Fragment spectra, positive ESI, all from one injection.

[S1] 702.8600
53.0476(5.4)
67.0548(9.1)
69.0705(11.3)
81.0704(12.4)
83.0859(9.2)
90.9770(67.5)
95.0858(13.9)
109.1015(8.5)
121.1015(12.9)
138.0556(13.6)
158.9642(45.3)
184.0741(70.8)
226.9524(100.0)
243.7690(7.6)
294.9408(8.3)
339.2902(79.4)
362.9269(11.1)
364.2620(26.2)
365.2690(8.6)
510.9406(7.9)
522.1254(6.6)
Fragments with one fitting formula: 138.0556 C7H8NO2+, 121.1015 C9H13+, 109.1015 C8H13+, 95.0858 C7H11+, 83.0859 C6H11+, 81.0704 C6H9+, 69.0705 C5H9+, 67.0548 C5H7+. Retention time: 463 s.

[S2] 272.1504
124.0872(32.5) [C6H10N3+ loss of C8H8N2O]
137.9638(1.9)
148.0871(13.3) [C8H10N3+ loss of C6H8N2O]
149.0716(5.8) [C8H9N2O+ loss of C6H9N3]
155.9751(9.6)
168.0665(4.7)
172.0866(1.7)
189.1141(7.7) [C10H13N4+ loss of C4H5NO]
190.0970(2.7) [C10H12N3O+ loss of C4H6N2]
213.1141(5.3) [C12H13N4+ loss of C2H5NO]
214.0972(2.4) [C12H12N3O+ loss of C2H6N2]
220.8843(3.0)
230.1406(52.1) [C12H16N5+ loss of C2H2O]
231.1239(22.4) [C12H15N4O+ loss of C2H3N]
231.1437(6.0)
232.1285(3.1)
238.9506(4.6)
248.8784(2.3)
254.1404(4.6) [C14H16N5+ loss of H2O]
254.2485(6.4)
261.8862(2.6)
272.1501(100.0) [C14H18N5O+ (precursor)]
Tentative composition C14H18N5O+. (p = 0.61). Retention time: 463 s.

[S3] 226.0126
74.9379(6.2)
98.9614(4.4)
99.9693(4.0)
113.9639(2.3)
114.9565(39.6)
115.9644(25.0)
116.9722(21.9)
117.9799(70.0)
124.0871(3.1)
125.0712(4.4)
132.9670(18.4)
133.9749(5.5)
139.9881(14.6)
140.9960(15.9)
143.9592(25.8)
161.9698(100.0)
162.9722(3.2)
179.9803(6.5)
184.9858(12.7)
Reads as inorganic or metal-containing ion. (p = 0.80). Retention time: 463 s.

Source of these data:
Source: Homo sapiens
MS platform: Q Exactive
Extract: ethanol-water (9:1)
Time: day 2
Material: feces
Method: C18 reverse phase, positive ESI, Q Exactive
Keywords: SEED, untargeted metabolomics, fecal
